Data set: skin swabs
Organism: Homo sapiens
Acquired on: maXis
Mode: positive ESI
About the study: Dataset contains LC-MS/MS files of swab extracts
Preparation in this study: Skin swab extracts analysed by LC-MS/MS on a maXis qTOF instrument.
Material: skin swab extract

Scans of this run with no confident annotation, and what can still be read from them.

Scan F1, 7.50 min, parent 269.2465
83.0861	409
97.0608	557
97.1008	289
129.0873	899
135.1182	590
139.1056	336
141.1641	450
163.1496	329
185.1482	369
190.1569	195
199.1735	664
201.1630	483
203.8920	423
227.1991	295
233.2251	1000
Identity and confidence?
Tentative composition C17H33O2+.

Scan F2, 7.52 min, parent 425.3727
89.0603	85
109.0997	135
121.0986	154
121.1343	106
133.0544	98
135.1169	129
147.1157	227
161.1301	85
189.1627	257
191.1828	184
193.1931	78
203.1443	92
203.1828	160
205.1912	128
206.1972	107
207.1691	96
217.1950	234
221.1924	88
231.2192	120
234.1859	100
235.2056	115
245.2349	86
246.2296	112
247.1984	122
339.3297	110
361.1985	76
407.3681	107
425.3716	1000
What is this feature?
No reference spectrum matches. Tentative formulas, best first: C25H49N2O3+ (63% of fragment height). Low-mass fragments fit 89.0603 C4H9O2+. Commonly read as 89.0603 (polyethylene glycol unit), though other structures fit.

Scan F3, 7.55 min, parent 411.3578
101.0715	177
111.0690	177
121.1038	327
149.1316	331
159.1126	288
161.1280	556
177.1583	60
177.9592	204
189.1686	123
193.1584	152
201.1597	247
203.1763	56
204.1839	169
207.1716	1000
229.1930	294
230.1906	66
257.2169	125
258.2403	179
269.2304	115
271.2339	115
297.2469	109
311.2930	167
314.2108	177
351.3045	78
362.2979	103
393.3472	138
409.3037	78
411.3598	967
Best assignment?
Tentative composition C29H47O+. A better scan would help confirm this.

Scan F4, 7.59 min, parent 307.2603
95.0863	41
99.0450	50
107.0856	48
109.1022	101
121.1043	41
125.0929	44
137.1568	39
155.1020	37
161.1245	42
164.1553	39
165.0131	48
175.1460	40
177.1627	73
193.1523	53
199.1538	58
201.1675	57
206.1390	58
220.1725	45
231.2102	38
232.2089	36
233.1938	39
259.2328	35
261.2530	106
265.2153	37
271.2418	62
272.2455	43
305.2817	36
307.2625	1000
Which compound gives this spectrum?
Ion formula C20H35O2+; adduct and structure open. A better scan would help confirm this.

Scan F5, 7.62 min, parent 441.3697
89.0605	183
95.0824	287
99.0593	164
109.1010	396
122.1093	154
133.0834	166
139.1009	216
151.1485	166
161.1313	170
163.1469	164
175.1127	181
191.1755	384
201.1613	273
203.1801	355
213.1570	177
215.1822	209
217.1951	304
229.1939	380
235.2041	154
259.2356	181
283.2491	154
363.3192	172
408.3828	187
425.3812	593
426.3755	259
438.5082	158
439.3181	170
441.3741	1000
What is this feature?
Tentative composition C30H49O2+.

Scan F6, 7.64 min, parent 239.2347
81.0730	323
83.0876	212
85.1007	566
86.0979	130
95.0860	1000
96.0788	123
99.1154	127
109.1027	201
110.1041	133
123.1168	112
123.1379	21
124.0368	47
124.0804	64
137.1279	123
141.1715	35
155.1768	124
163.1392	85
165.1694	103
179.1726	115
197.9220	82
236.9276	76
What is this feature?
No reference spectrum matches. No formula scored well. Low-mass fragments fit 99.1154 C7H15+, 95.0860 C7H11+, 85.1007 C6H13+.

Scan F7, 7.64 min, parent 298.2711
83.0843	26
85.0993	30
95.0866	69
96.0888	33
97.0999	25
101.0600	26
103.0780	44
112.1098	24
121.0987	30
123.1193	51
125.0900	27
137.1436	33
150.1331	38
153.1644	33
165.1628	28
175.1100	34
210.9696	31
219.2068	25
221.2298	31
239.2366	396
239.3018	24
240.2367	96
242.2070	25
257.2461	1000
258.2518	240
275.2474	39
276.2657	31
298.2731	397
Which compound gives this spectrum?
Tentative composition C18H36NO2+. A better scan would help confirm this. (p = 0.87).
Peaks: 95.0866 C7H11+; 239.2366 C16H31O+; 257.2461 C16H33O2+; 298.2731 C18H36NO2+ precursor

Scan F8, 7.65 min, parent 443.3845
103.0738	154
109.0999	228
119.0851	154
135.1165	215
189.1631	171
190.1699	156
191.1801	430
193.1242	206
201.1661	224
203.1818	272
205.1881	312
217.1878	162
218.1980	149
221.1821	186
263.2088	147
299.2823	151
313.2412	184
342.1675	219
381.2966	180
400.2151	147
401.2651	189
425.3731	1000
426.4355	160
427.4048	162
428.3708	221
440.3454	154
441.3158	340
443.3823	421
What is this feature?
Tentative composition C30H51O2+. Some main peaks are unassigned, so the spectrum may be mixed.

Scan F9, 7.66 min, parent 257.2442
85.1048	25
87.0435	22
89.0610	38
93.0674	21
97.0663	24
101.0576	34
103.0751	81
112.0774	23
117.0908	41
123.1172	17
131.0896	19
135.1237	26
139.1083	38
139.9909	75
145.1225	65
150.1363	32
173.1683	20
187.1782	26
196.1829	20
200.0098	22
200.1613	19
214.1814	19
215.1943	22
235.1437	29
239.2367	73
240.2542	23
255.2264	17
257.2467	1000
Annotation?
Ion formula C16H33O2+; adduct and structure open. A better scan would help confirm this.

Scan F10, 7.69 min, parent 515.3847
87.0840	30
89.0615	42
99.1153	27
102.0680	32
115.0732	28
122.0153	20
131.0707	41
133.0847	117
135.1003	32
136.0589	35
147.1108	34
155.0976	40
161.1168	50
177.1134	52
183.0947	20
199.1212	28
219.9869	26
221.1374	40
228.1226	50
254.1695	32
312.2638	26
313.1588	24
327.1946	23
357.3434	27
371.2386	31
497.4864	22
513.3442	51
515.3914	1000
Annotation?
Tentative composition C27H56NaO7+. This ion alone may not settle the call.

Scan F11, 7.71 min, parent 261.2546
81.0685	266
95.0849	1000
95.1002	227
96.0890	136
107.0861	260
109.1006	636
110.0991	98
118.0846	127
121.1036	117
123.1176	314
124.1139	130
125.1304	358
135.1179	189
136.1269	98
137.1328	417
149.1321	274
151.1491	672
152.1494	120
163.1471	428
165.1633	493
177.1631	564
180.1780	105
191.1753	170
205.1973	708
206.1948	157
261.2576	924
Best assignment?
Tentative composition C19H33+. A better scan would help confirm this. (p = 0.78).
Peaks: 81.0685 C6H9+; 95.0849 C7H11+; 107.0861 C8H11+; 109.1006 C8H13+; 123.1176 C9H15+; 125.1304 C9H17+; 135.1179 C10H15+; 137.1328 C10H17+; 149.1321 C11H17+; 151.1491 C11H19+; 163.1471 C12H19+; 165.1633 C12H21+; 177.1631 C13H21+; 261.2576 C19H33+ precursor

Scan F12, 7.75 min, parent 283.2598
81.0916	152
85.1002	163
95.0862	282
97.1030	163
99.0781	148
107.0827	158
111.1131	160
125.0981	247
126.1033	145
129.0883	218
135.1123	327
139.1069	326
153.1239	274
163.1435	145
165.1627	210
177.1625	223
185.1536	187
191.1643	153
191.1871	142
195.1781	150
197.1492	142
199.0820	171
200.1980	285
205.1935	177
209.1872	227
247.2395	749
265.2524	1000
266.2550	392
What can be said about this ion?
Ion formula C18H35O2+; adduct and structure open. A better scan would help confirm this. Some main peaks are unassigned, so the spectrum may be mixed.

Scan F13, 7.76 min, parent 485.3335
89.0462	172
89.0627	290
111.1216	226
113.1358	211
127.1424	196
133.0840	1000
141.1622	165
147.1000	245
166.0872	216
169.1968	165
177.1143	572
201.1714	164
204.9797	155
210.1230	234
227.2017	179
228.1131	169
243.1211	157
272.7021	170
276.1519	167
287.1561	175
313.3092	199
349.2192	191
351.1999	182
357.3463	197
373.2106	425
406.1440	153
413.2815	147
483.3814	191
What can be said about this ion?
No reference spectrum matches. No formula scored well. Low-mass fragments fit 169.1968 C12H25+, 141.1622 C10H21+.

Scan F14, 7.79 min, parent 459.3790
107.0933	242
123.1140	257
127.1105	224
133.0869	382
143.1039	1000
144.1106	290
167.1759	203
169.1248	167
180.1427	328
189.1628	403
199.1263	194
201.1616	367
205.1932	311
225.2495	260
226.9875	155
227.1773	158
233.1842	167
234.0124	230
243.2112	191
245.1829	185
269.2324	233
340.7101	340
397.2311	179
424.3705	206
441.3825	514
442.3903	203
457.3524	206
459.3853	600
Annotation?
Tentative composition C30H51O3+. A better scan would help confirm this. Some main peaks are unassigned, so the spectrum may be mixed.

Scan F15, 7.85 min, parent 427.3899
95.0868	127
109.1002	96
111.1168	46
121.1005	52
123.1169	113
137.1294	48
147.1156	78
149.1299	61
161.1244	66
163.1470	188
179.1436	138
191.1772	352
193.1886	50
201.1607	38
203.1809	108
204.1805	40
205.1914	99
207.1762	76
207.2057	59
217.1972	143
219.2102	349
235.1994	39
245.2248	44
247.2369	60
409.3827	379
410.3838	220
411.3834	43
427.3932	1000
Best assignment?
Ion C30H51O+, likely [M+H]+ of C30H50O; structure open. (p = 0.88).
Peaks: 95.0868 C7H11+; 109.1002 C8H13+; 111.1168 C8H15+; 121.1005 C9H13+; 123.1169 C9H15+; 147.1156 C11H15+; 163.1470 C12H19+; 179.1436 C12H19O+; 191.1772 C14H23+; 203.1809 C15H23+; 207.1762 C14H23O+; 217.1972 C16H25+; 219.2102 C16H27+; 245.2248 C18H29+; 409.3827 C30H49+; 427.3932 C30H51O+ precursor
